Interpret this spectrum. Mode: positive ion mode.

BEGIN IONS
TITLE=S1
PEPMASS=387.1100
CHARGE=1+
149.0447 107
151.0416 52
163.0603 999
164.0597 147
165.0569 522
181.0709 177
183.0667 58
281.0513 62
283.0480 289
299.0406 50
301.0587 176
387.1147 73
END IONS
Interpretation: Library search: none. Formula: undetermined. Small ions: 163.0603 C6H11O5+, 149.0447 C5H9O5+. Eluted at 10.1 min.

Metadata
Source: Homo sapiens
Instrument: LTQ Velos ETD
Run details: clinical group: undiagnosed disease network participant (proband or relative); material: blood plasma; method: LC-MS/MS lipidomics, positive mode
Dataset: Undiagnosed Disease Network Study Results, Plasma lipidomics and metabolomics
